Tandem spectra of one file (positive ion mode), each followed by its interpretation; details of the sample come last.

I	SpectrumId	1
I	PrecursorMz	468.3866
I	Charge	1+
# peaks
	71.0851 0.059 C5H11+
	85.1007 0.067 C6H13+
	89.0592 0.765
	107.0698 0.074 C4H11O3+
	117.0541 0.295 C5H9O3+
	133.0854 1.000
	151.0958 0.053 C6H15O4+
	159.0646 0.042 C7H11O4+
	161.0807 0.037
	177.1116 0.312
	195.1224 0.081 C8H19O5+
	239.1479 0.089 C10H23O6+
	271.1529 0.051
	283.1742 0.523 C12H27O7+
Result: C24H54NO7+; most likely C24H50O7 as [M+NH4]+. No structure assigned. Class: Organooxygen compounds. Elutes at 18.9 min.
Possible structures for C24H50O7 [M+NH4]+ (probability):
  Hexaethylene glycol monododecyl ether, CCCCCCCCCCCCOCCOCCOCCOCCOCCOCCO: 0.38
  CCCCCCCCCCC(C)OCCOCCOCCOCCOCCOCCO (in silico): 0.05
  not listed: 0.57

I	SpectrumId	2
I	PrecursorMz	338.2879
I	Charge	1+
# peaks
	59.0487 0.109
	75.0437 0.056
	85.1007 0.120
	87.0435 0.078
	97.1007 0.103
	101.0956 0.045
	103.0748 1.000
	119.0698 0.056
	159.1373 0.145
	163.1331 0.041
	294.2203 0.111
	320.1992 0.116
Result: Fragments with one fitting formula: 119.0698 C5H11O3+, 103.0748 C5H11O2+, 97.1007 C7H13+, 87.0435 C4H7O2+, 85.1007 C6H13+, 75.0437 C3H7O2+, 59.0487 C3H7O+. No confident formula. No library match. Elutes at 18.9 min.

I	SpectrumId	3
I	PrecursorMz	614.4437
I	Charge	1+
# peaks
	89.0592 0.102 C4H9O2+
	103.0385 0.066 C4H7O3+
	133.0855 0.115 C6H13O3+
	227.1998 1.000 C14H27O2+
Result: Likely CCCCCCCCCCCC(=O)OCCOCCOCCOCCOCCOCCOCCOCCOCCO or a close isomer (C30H60O11, [M+NH4]+). Class: Fatty Acyls. Elutes at 18.9 min.
Possible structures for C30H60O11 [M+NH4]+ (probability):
  CCCCCCCCCCCC(=O)OCCOCCOCCOCCOCCOCCOCCOCCOCCO: 0.73
  not listed: 0.27

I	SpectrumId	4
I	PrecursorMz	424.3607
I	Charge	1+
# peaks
	71.0851 0.046 C5H11+
	85.1007 0.052 C6H13+
	89.0592 0.703
	107.0697 0.078 C4H11O3+
	117.0541 0.172 C5H9O3+
	133.0854 1.000
	151.0960 0.146 C6H15O4+
	177.1116 0.179
	195.1221 0.109 C8H19O5+
	239.1481 0.916 C10H23O6+
Result: Likely Laureth-5, CCCCCCCCCCCCOCCOCCOCCOCCOCCO or a close isomer (C22H46O6, [M+NH4]+). Class: Organooxygen compounds. Elutes at 18.9 min.
Possible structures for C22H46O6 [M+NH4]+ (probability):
  Laureth-5, CCCCCCCCCCCCOCCOCCOCCOCCOCCO: 0.48
  CCCCCCCCCCC(C)OCCOCCOCCOCCOCCO: 0.17
  CCCCCCCCCC(CC)OCCOCCOCCOCCOCCO: 0.09
  CCCCCCCC(CCCC)OCCOCCOCCOCCOCCO: 0.04
  not listed: 0.22

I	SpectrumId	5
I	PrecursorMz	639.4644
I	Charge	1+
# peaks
	57.0337 0.865 C3H5O+
	59.0487 0.383 C3H7O+
	81.0695 0.185 C6H9+
	97.0649 0.122 C6H9O+
	99.0799 0.551 C6H11O+
	101.0962 0.108 C6H13O+
	109.0645 0.075 C7H9O+
	115.0749 0.695 C6H11O2+
	117.0907 0.208 C6H13O2+
	157.1218 1.000 C9H17O2+
	175.1591 0.051
	344.7797 0.074
	392.3603 0.052
	494.0534 0.057
Result: Ion formula probably C33H67O11+. Class: Organooxygen compounds. Elutes at 19.0 min.
Possible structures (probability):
  PPG (11), CC(O)COC(C)COC(C)COC(C)COC(C)COC(C)COC(C)COC(C)COC(C)COC(C)COC(C)CO as [M+H-H2O]+: 0.08
  C=CCOCC(C)OCC(C)OCC(C)OCC(C)OCC(C)OCC(C)OCC(C)OCC(C)OCC(C)OCC(C)O as [M+H]+ (in silico): 0.06
  C=CCOC(C)COC(C)COC(C)COC(C)COC(C)COC(C)COC(C)COC(C)COC(C)COC(C)CO as [M+H]+ (in silico): 0.06
  not listed: 0.80

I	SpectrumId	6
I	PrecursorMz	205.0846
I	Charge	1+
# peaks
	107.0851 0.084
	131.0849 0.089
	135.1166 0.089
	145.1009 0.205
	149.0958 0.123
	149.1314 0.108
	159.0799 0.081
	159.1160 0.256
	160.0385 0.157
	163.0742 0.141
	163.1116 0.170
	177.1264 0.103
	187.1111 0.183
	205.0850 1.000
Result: Ion formula probably C12H13O3+. Elutes at 19.0 min.

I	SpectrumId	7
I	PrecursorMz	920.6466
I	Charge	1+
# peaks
	59.0487 0.066 C3H7O+
	103.0748 0.111 C5H11O2+
	117.0905 0.123 C6H13O2+
	131.0697 1.000 C6H11O3+
	175.1324 0.033
Result: Ion formula probably C45H94NO17+. Elutes at 19.0 min.
Possible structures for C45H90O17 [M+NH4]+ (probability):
  CC(O)COC(C)COC(C)COC(C)COC(C)COC(C)COC(C)COC(C)COC(C)COC(C)COC(C)COC(C)COC(C)COC(C)COC(C)C(=O)O (in silico): 0.12
  CC(O)COC(C)COC(C)COC(C)COC(C)COC(C)COC(C)COC(C)COC(C)COC(C)COC(C)COC(C)COC(C)COC(C)COCCC(=O)O: 0.05
  not listed: 0.83

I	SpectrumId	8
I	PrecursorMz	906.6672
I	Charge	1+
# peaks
	59.0488 0.089 C3H7O+
	87.0436 0.049 C4H7O2+
	99.0798 0.071 C6H11O+
	101.0954 0.041 C6H13O+
	115.0748 0.154 C6H11O2+
	117.0904 1.000 C6H13O2+
	157.1217 0.037
	158.1171 0.031
	175.1322 0.232 C9H19O3+
	233.1740 0.060 C12H25O4+
Result: [M+NH4]+ of C45H92O16, probably CC(O)COC(C)COC(C)COC(C)COC(C)COC(C)COC(C)COC(C)COC(C)COC(C)COC(C)COC(C)COC(C)COC(C)COC(C)CO. Class: Organooxygen compounds. Elutes at 19.1 min.
Possible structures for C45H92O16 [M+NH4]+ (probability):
  CC(O)COC(C)COC(C)COC(C)COC(C)COC(C)COC(C)COC(C)COC(C)COC(C)COC(C)COC(C)COC(C)COC(C)COC(C)CO: 0.76
  not listed: 0.24

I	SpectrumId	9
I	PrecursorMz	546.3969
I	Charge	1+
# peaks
	71.0851 0.189 C5H11+
	85.1007 0.146 C6H13+
	89.0592 0.982
	121.0642 0.381 C8H9O+
	133.0854 1.000
	135.0798 0.151 C9H11O+
	147.0800 0.165 C10H11O+
	149.0955 0.260 C10H13O+
	163.1111 0.296 C11H15O+
	165.0903 0.388 C10H13O2+
	177.1116 0.245
	209.1165 0.181 C12H17O3+
	247.2047 0.271 C17H27O+
	291.2307 0.852 C19H31O2+
Result: [M+NH4]+ of C29H52O8; a weak lead is CCCCCCCCCc1ccc(OCCOCCOCCOCCOCCOCCOCCO)cc1 or something close to it. Class: Benzene and substituted derivatives. Elutes at 19.3 min.
Possible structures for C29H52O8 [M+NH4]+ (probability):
  CCCCCCCCCc1ccc(OCCOCCOCCOCCOCCOCCOCCO)cc1: 0.22
  CCCCCCC(C)(C)c1ccc(OCCOCCOCCOCCOCCOCCOCCO)cc1: 0.18
  not listed: 0.60

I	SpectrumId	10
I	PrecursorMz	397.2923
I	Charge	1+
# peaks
	71.0851 0.235 C5H11+
	85.1007 0.195 C6H13+
	89.0592 0.625
	121.0643 1.000 C8H9O+
	133.0855 0.427
	147.0800 0.144 C10H11O+
	149.0956 0.140 C10H13O+
	163.1112 0.084 C11H15O+
	165.0905 0.707 C10H13O2+
	183.1012 0.081 C10H15O3+
	209.1165 0.176 C12H17O3+
	247.2048 0.111 C17H27O+
	271.1531 0.266 C14H23O5+
	291.2310 0.177 C19H31O2+
Result: [M+H]+ of C23H40O5; a weak lead is nonoxynol 4, CCCCCCCCCc1ccc(OCCOCCOCCOCCO)cc1 or something close to it. Elutes at 19.3 min.
Possible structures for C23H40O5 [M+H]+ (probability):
  CCCCCCC(C)(C)c1ccc(OCCOCCOCCOCCO)cc1: 0.17
  nonoxynol 4, CCCCCCCCCc1ccc(OCCOCCOCCOCCO)cc1: 0.15
  not listed: 0.68

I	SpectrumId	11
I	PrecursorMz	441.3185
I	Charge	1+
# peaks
	71.0852 0.240 C5H11+
	85.1008 0.179 C6H13+
	89.0593 0.764
	121.0644 1.000 C8H9O+
	133.0856 0.498
	135.0802 0.187 C9H11O+
	147.0802 0.195 C10H11O+
	149.0229 0.090 C8H5O3+
	149.0959 0.256 C10H13O+
	163.1115 0.217 C11H15O+
	165.0907 0.556 C10H13O2+
	209.1168 0.102 C12H17O3+
	247.2049 0.138 C17H27O+
	291.2316 0.187 C19H31O2+
Result: [M+H]+ of C25H44O6; a weak lead is CCCCCCCCCc1ccc(OCCOCCOCCOCCOCCO)cc1 or something close to it. Elutes at 19.3 min.
Possible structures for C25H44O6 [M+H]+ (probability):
  CCCCCCCCCc1ccc(OCCOCCOCCOCCOCCO)cc1: 0.28
  CCCCCCC(C)(C)c1ccc(OCCOCCOCCOCCOCCO)cc1: 0.14
  not listed: 0.58

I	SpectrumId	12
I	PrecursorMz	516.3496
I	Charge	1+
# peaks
	87.0435 0.368 C4H7O2+
	89.0591 0.166
	103.0384 1.000 C4H7O3+
	121.0642 0.292 C8H9O+
	131.0697 0.435 C6H11O3+
	133.0853 0.272
	135.0798 0.278 C9H11O+
	147.0647 0.157 C6H11O4+
	149.0954 0.201 C10H13O+
	165.0903 0.416 C10H13O2+
	179.1059 0.357 C11H15O2+
	209.1164 0.153 C12H17O3+
	241.1424 0.444 C13H21O4+
	291.2307 0.317 C19H31O2+
Result: [M+NH4]+ of C27H46O8; a weak lead is CCCCCCCCCc1ccc(OCCOCCOCCOCCOCCOCC(=O)O)cc1 or something close to it. Elutes at 19.4 min.
Possible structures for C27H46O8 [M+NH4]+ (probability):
  CCCCCCCCCc1ccc(OCCOCCOCCOCCOCCOCC(=O)O)cc1: 0.42
  CCC(C)CCC(CC)c1ccc(OCCOCCOCCOCCOCCOCC(=O)O)cc1: 0.08
  not listed: 0.50

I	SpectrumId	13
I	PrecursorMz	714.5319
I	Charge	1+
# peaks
	57.0331 0.548 C3H5O+
	59.0488 0.184 C3H7O+
	81.0694 0.130 C6H9+
	97.0643 0.057 C6H9O+
	99.0800 0.361 C6H11O+
	101.0955 0.081 C6H13O+
	115.0749 0.420 C6H11O2+
	117.0906 0.181 C6H13O2+
	157.1219 1.000 C9H17O2+
	175.1321 0.033
	215.1634 0.032
Result: Ion formula probably C36H76NO12+. Elutes at 19.4 min.
Possible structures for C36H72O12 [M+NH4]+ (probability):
  C=CCOCC(C)OCC(C)OCC(C)OCC(C)OCC(C)OCC(C)OCC(C)OCC(C)OCC(C)OCC(C)OCC(C)O (in silico): 0.14
  not listed: 0.86

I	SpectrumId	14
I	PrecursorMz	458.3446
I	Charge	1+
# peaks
	71.0851 0.182 C5H11+
	85.1006 0.138 C6H13+
	89.0592 0.768
	121.0643 0.848 C8H9O+
	133.0854 1.000
	135.0798 0.132 C9H11O+
	147.0799 0.147 C10H11O+
	149.0956 0.234 C10H13O+
	165.0904 0.936 C10H13O2+
	177.1116 0.198
	209.1164 0.452 C12H17O3+
	227.1268 0.092 C12H19O4+
	291.2307 0.335
	315.1790 0.806 C16H27O6+
Result: [M+NH4]+ of C25H44O6; a weak lead is CCCCCCCCCc1ccc(OCCOCCOCCOCCOCCO)cc1 or something close to it. Class: Benzene and substituted derivatives. Elutes at 19.4 min.
Possible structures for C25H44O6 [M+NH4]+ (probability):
  CCCCCCC(C)(C)c1ccc(OCCOCCOCCOCCOCCO)cc1: 0.28
  CCCCCCCCCc1ccc(OCCOCCOCCOCCOCCO)cc1: 0.14
  not listed: 0.58

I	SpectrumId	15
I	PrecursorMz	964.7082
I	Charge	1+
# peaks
	57.0337 0.036
	59.0488 0.083 C3H7O+
	87.0442 0.056 C4H7O2+
	97.0649 0.031
	99.0800 0.099 C6H11O+
	115.0748 0.219 C6H11O2+
	117.0904 1.000 C6H13O2+
	135.1016 0.031
	157.1215 0.060 C9H17O2+
	158.1181 0.038
	175.1324 0.245 C9H19O3+
	233.1733 0.073 C12H25O4+
Result: [M+NH4]+ of C48H98O17, probably CC(O)COC(C)COC(C)COC(C)COC(C)COC(C)COC(C)COC(C)COC(C)COC(C)COC(C)COC(C)COC(C)COC(C)COC(C)COC(C)CO. Class: Organooxygen compounds. Elutes at 19.6 min.
Possible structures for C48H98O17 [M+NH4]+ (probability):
  CC(O)COC(C)COC(C)COC(C)COC(C)COC(C)COC(C)COC(C)COC(C)COC(C)COC(C)COC(C)COC(C)COC(C)COC(C)COC(C)CO: 0.74
  not listed: 0.26

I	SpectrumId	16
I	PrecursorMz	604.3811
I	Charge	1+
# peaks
	87.0435 0.261 C4H7O2+
	121.0641 0.090 C8H9O+
	163.0748 0.191 C10H11O2+
	177.1268 1.000 C12H17O+ from *Cc1cc(C)c(O)c(C(C)(C)C)c1
	207.1008 0.894 C12H15O3+
	219.1371 0.135 C14H19O2+ from *C(=O)CCc1cc(C)c(O)c(C(C)(C)C)c1
	263.1632 0.983 C16H23O3+ from *CCOC(=O)CCc1cc(C)c(O)c(C(C)(C)C)c1
Result: [M+NH4]+ of C34H50O8, probably Cc1cc(CCC(=O)OCCOCCOCCOC(=O)CCc2cc(C)c(O)c(C(C)(C)C)c2)cc(C(C)(C)C)c1O. Class: Benzene and substituted derivatives. Elutes at 19.7 min.
Possible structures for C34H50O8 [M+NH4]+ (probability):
  Cc1cc(CCC(=O)OCCOCCOCCOC(=O)CCc2cc(C)c(O)c(C(C)(C)C)c2)cc(C(C)(C)C)c1O: 0.84
  not listed: 0.16

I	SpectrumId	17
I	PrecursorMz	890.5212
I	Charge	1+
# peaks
	101.0591 1.000 C5H9O2+
	105.0699 0.073 C8H9+
	139.0754 0.060 C8H11O2+
	161.0964 0.116 C11H13O+
	167.1063 0.066 C10H15O2+
	177.0910 0.079 C11H13O2+
	195.1016 0.151 C11H15O3+
	213.1106 0.251 C11H17O4+
	247.1354 0.074
	275.1641 0.061 C17H23O3+
	335.1493 0.090
	517.5924 0.062
	735.8197 0.061
	780.2357 0.060
Result: C48H76NO14+; most likely C48H72O14 as [M+NH4]+. No structure assigned. This scan alone may not settle the call. Elutes at 19.7 min.

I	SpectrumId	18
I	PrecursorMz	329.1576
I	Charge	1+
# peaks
	83.0851 1.000 C6H11+
	98.9838 0.510
	129.0179 0.833 C5H5O4+
	139.0025 0.188
	145.1012 0.191 C11H13+
	157.0129 0.391 C6H5O5+
	185.0804 0.285 C9H13O4+
	203.0466 0.207
	269.1897 0.247
	283.2050 0.188
	297.1836 0.445
	311.1660 0.223
	311.2005 0.374
	311.2371 0.347
Result: Ion formula probably C16H25O7+. This scan alone may not settle the call. Elutes at 19.8 min.

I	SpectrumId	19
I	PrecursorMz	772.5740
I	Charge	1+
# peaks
	57.0332 0.615 C3H5O+
	59.0489 0.256 C3H7O+
	81.0695 0.121 C6H9+
	87.0438 0.032
	97.0645 0.074 C6H9O+
	99.0801 0.398 C6H11O+
	101.0957 0.073 C6H13O+
	115.0751 0.531 C6H11O2+
	117.0907 0.193 C6H13O2+
	157.1221 1.000 C9H17O2+
	175.1320 0.044 C9H19O3+
	215.1637 0.033
Result: C39H82NO13+; most likely C39H78O13 as [M+NH4]+. No structure assigned. Elutes at 19.8 min.
Possible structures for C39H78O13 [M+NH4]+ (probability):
  C=CCOCC(C)OCC(C)OCC(C)OCC(C)OCC(C)OCC(C)OCC(C)OCC(C)OCC(C)OCC(C)OCC(C)OCC(C)O (in silico): 0.13
  C=CCOC(C)COC(C)COC(C)COC(C)COC(C)COC(C)COC(C)COC(C)COC(C)COC(C)COC(C)COC(C)CO (in silico): 0.06
  not listed: 0.81

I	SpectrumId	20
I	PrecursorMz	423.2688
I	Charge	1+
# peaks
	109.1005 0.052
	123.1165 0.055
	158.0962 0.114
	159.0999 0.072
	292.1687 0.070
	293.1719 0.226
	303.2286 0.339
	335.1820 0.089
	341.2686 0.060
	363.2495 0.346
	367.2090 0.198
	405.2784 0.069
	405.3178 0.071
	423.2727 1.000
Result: Neutral losses: C2H4O2 to 363.2495. Fragments with one fitting formula: 158.0962 C11H12N+, 123.1165 C9H15+, 109.1005 C8H13+. No confident formula. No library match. Elutes at 19.8 min.

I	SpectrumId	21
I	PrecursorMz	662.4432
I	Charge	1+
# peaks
	59.0488 0.046 C3H7O+
	71.0850 0.078 C5H11+
	85.1007 0.072 C6H13+
	87.0436 0.061 C4H7O2+
	89.0592 0.035
	117.0541 1.000 C5H9O3+
	121.0643 0.046 C8H9O+
	133.0855 0.041 C6H13O3+
	147.0799 0.045 C10H11O+
	161.0802 0.108 C7H13O4+
	165.0905 0.067 C10H13O2+
	247.2047 0.226 C17H27O+
	291.2308 0.268 C19H31O2+
Result: [M+NH4]+ of C34H60O11; a weak lead is CCCCCCCCCc1ccc(OCCOCCOCCOCCOCCOCCOCCOCCOCC(=O)OC)cc1 or something close to it. Elutes at 19.9 min.
Possible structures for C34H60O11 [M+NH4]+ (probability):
  CCCCCCCCCc1ccc(OCCOCCOCCOCCOCCOCCOCCOCCOCC(=O)OC)cc1: 0.40
  CCCCCCCCCc1ccc(OCCOCCOCCOCCOCCOCCOCCOCCOCCC(=O)O)cc1: 0.05
  CCC(C)(C)CC(C)(C)c1ccc(OCCOCCOCCOCCOCCOCCOCCOCCOCC(=O)OC)cc1 (in silico): 0.03
  not listed: 0.52

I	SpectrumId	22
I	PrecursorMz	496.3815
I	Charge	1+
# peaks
	57.0694 0.038
	71.0851 0.052 C5H11+
	85.1007 0.044 C6H13+
	89.0592 0.188 C4H9O2+
	103.0384 0.032
	103.0747 0.032
	117.0541 1.000 C5H9O3+
	133.0853 0.247 C6H13O3+
	161.0801 0.109 C7H13O4+
	177.1113 0.096 C8H17O4+
	227.1982 0.039
	283.1747 0.032
	311.1684 0.101 C13H27O8+
Result: Likely CCCCCCCCCCCCOCCOCCOCCOCCOCCOCC(=O)OC or a close isomer (C25H50O8, [M+NH4]+). Class: Carboxylic acids and derivatives. Elutes at 19.9 min.
Possible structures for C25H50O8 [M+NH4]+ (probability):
  CCCCCCCCCCCCOCCOCCOCCOCCOCCOCC(=O)OC: 0.72
  not listed: 0.28

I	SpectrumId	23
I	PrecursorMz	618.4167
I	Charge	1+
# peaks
	59.0487 0.045 C3H7O+
	71.0851 0.063 C5H11+
	85.1006 0.064 C6H13+
	87.0435 0.061 C4H7O2+
	89.0590 0.034
	117.0540 1.000 C5H9O3+
	121.0642 0.057 C8H9O+
	133.0854 0.039
	147.0796 0.042 C10H11O+
	161.0802 0.102 C7H13O4+
	165.0903 0.075 C10H13O2+
	209.1161 0.037
	247.2047 0.237 C17H27O+
	291.2307 0.249 C19H31O2+
Result: [M+NH4]+ of C32H56O10; a weak lead is CCCCCCCCCc1ccc(OCCOCCOCCOCCOCCOCCOCCOCC(=O)OC)cc1 or something close to it. Class: Phenol ethers. Elutes at 19.9 min.
Possible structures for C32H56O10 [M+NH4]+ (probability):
  CCCCCCCCCc1ccc(OCCOCCOCCOCCOCCOCCOCCOCC(=O)OC)cc1: 0.35
  CCCCCCCCCc1ccc(OCCOCCOCCOCCOCCOCCOCCOCCC(=O)O)cc1: 0.07
  not listed: 0.58

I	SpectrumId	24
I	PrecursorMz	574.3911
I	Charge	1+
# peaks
	59.0487 0.036
	71.0851 0.080 C5H11+
	85.1007 0.064 C6H13+
	87.0435 0.051 C4H7O2+
	117.0541 1.000 C5H9O3+
	121.0643 0.059 C8H9O+
	133.0853 0.033
	147.0799 0.044 C10H11O+
	161.0804 0.120 C7H13O4+
	165.0905 0.081 C10H13O2+
	209.1165 0.034
	247.2048 0.212 C17H27O+
	291.2309 0.258 C19H31O2+
Result: [M+NH4]+ of C30H52O9; a weak lead is CCCCCCCCCc1ccc(OCCOCCOCCOCCOCCOCCOCC(=O)OC)cc1 or something close to it. Class: Phenol ethers. Elutes at 20.0 min.
Possible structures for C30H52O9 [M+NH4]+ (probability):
  CCCCCCCCCc1ccc(OCCOCCOCCOCCOCCOCCOCC(=O)OC)cc1: 0.41
  CCCCCCCCCc1ccc(OCCOCCOCCOCCOCCOCCOCCC(=O)O)cc1: 0.19
  not listed: 0.40

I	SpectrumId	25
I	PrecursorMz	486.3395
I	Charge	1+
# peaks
	59.0488 0.038
	71.0851 0.092 C5H11+
	85.1007 0.077 C6H13+
	117.0542 1.000 C5H9O3+
	121.0643 0.110 C8H9O+
	161.0804 0.089 C7H13O4+
	165.0906 0.135 C10H13O2+
	197.1165 0.047 C11H17O3+
	209.1165 0.071 C12H17O3+
	247.2049 0.172 C17H27O+
	291.2310 0.154 C19H31O2+
Result: [M+NH4]+ of C26H44O7; a weak lead is CCCCCCCCCc1ccc(OCCOCCOCCOCCOCC(=O)OC)cc1 or something close to it. Elutes at 20.0 min.

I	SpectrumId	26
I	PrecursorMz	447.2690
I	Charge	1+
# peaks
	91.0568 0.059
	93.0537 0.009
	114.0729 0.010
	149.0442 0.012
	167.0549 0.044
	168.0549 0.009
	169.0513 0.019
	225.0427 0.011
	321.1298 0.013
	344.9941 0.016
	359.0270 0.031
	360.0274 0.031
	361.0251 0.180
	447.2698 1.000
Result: Ion formula C24H40NaO6+; adduct and structure open. This ion alone may not settle the call. Elutes at 20.0 min.

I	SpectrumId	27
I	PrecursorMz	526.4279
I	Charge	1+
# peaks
	57.0695 0.079 C4H9+
	71.0851 0.186 C5H11+
	73.0643 0.047 C4H9O+
	85.1007 0.173 C6H13+
	89.0592 1.000
	97.1007 0.039
	107.0697 0.097 C4H11O3+
	117.0906 0.063 C6H13O2+
	130.0858 0.050
	133.0854 0.839
	177.1116 0.228
	183.2100 0.037
	239.1486 0.039
	327.1993 0.056 C14H31O8+
Result: [M+NH4]+ of C27H56O8; a weak lead is CCCCCCCCCCCCCOCCOCCOCCOCCOCCOCCOCCO or something close to it. Class: Organooxygen compounds. Elutes at 20.0 min.
Possible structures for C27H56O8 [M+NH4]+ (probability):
  CCCCCCCCCCCCCOCCOCCOCCOCCOCCOCCOCCO: 0.68
  CC(C)CCCCCCCCCCOCCOCCOCCOCCOCCOCCOCCO: 0.04
  not listed: 0.28

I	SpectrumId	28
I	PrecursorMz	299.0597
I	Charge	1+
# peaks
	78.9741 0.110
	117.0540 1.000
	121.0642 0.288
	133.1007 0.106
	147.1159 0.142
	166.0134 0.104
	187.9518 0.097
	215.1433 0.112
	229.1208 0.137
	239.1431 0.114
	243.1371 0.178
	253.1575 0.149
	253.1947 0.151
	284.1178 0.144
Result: Ion formula probably C12H16N2O3PS+. Elutes at 20.1 min.

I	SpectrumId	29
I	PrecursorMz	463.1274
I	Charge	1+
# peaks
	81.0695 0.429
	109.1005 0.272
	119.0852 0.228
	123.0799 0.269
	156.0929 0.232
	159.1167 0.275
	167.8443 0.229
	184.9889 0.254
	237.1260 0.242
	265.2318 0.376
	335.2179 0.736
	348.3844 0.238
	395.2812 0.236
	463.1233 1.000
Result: Ion formula probably C23H22F3N2O3S+. The call may need more than this one scan. Elutes at 20.1 min.

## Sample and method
Source given for the study: environmental samples
Acquired on: LTQ Orbitrap Elite
Run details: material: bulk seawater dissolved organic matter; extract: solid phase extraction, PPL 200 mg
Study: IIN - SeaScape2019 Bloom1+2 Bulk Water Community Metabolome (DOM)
